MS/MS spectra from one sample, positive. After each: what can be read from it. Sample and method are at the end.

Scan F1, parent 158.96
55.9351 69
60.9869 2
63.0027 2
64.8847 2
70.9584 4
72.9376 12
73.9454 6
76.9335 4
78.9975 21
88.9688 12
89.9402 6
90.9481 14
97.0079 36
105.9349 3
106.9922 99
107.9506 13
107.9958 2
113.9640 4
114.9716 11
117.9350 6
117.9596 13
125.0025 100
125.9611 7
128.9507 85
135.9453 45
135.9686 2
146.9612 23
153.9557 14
Reads as inorganic or metal-containing ion. (p = 0.80). Observed at 187 s.

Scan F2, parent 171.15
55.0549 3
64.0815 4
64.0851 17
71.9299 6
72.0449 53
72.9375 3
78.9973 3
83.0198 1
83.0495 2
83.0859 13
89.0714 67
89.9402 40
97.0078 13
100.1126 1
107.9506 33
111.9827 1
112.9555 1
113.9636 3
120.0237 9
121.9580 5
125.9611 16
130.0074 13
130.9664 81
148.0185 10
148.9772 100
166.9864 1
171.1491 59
Fragments with one fitting formula: 89.0714 C3H9N2O+, 83.0859 C6H11+, 72.0449 C3H6NO+. Observed at 184 s.

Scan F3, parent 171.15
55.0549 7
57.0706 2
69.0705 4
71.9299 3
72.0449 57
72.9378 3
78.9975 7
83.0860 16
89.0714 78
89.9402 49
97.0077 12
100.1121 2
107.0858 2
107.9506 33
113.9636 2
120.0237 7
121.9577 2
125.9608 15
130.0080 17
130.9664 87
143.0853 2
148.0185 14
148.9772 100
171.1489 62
Fragments with one fitting formula: 89.0714 C3H9N2O+, 83.0860 C6H11+, 72.0449 C3H6NO+. Observed at 188 s.

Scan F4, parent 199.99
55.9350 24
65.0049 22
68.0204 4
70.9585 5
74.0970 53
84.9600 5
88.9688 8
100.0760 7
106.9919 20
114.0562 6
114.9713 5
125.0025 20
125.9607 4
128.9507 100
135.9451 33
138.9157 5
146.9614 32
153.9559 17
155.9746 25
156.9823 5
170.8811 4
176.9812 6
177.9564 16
Probably not a sample metabolite as such: iron adduct ion, FeC4H13O3Cl+. (p = 0.94). Observed at 186 s.

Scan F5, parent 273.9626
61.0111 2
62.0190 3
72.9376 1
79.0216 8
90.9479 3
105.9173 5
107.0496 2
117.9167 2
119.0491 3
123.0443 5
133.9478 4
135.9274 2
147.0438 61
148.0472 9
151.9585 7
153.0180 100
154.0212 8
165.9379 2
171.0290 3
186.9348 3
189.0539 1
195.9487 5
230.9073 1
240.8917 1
Reads as inorganic or metal-containing ion. This scan alone may not settle the call. (p = 0.78). Observed at 187 s.

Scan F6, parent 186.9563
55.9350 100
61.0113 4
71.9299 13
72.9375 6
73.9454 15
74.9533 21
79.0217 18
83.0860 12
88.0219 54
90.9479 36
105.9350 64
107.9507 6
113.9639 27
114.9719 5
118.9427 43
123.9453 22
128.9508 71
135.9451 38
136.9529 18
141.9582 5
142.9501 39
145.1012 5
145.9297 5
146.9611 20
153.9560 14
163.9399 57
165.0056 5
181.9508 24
Reads as inorganic or metal-containing ion. (p = 0.80). Observed at 185 s.

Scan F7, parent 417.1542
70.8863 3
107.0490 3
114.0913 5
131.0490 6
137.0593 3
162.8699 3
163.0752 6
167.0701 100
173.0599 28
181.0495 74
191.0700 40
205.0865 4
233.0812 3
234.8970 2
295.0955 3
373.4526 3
Fragments with one fitting formula: 131.0490 C9H7O+, 114.0913 C6H12NO+. Observed at 186 s.

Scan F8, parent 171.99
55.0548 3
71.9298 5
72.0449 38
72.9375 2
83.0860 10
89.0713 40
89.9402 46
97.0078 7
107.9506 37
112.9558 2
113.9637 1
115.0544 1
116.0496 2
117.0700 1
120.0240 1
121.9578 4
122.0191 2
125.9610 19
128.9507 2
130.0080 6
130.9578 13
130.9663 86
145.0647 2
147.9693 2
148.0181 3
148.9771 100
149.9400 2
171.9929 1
Reads as inorganic or metal-containing ion. (p = 0.80). Observed at 184 s.

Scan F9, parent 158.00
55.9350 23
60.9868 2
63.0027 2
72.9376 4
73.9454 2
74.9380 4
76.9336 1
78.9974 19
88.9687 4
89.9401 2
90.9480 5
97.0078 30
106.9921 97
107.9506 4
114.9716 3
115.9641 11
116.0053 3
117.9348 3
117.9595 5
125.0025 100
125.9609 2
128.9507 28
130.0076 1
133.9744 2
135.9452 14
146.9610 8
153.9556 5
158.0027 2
Reads as inorganic or metal-containing ion. (p = 0.80). Observed at 186 s.

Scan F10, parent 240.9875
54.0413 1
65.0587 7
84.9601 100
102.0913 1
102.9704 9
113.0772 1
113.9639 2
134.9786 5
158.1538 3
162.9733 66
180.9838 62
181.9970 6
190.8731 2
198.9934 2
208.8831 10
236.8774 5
Reads as inorganic or metal-containing ion. (p = 0.80). Observed at 185 s.

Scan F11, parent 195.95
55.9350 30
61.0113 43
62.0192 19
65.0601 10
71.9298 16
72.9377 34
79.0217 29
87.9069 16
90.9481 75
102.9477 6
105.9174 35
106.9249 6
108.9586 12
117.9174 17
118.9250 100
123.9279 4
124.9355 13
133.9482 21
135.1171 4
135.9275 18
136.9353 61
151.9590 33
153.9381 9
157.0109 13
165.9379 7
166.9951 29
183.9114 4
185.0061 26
Reads as inorganic or metal-containing ion. (p = 0.80). Observed at 189 s.

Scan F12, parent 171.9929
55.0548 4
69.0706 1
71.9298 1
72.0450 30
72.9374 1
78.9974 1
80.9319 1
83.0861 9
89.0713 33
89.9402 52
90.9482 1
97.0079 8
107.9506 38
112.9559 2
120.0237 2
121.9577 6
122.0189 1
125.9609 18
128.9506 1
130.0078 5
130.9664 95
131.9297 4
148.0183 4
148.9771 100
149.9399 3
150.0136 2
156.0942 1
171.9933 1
Reads as inorganic or metal-containing ion. (p = 0.80). Observed at 188 s.

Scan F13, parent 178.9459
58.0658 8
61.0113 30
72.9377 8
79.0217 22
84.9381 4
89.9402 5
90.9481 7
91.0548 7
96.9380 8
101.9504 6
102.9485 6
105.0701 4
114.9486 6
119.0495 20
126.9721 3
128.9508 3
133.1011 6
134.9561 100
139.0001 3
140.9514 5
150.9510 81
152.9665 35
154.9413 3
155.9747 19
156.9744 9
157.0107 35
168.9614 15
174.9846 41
Reads as inorganic or metal-containing ion. (p = 0.80). Observed at 188 s.

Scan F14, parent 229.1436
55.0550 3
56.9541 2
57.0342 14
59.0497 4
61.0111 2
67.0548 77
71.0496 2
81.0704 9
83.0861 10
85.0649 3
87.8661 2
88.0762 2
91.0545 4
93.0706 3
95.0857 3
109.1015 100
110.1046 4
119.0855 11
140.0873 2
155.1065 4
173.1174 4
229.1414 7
Fragments with one fitting formula: 109.1015 C8H13+, 83.0861 C6H11+, 81.0704 C6H9+, 67.0548 C5H7+. Observed at 188 s.

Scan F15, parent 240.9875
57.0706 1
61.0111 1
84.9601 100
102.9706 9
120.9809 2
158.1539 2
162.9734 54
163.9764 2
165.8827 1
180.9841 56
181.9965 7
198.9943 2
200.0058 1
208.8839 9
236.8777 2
Reads as inorganic or metal-containing ion. (p = 0.80). Observed at 189 s.

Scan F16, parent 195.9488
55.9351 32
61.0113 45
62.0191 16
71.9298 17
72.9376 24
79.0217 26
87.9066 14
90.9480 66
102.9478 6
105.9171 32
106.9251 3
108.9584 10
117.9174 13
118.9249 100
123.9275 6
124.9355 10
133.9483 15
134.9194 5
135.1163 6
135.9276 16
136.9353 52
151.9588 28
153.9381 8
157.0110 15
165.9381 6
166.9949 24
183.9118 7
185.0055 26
Reads as inorganic or metal-containing ion. (p = 0.80). Observed at 185 s.

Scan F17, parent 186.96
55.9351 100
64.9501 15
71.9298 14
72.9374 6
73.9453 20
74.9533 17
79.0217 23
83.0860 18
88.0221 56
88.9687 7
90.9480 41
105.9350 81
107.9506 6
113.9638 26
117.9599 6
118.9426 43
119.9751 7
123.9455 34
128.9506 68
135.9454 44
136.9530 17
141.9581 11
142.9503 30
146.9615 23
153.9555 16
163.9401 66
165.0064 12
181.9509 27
Reads as inorganic or metal-containing ion. (p = 0.80). Observed at 188 s.

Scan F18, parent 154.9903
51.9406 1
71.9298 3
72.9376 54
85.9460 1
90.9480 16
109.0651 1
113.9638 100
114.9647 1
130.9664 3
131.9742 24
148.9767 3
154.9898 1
Reads as inorganic or metal-containing ion. (p = 0.80). Observed at 186 s.

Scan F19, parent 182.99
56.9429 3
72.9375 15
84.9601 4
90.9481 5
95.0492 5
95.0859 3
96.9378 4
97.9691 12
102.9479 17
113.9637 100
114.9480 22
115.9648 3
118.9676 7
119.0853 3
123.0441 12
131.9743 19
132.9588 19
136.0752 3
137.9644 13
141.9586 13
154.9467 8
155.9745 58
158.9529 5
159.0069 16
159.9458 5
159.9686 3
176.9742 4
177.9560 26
Reads as inorganic or metal-containing ion. (p = 0.80). Observed at 185 s.

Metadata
Organism: Euphorbiaceae
Mass spectrometer: Q-Exactive Plus
Preparation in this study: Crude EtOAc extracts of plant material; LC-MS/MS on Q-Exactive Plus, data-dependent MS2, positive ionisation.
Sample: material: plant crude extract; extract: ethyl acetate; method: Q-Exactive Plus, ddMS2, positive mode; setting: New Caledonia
Project: New Caledonian Euphorbiaceae part2
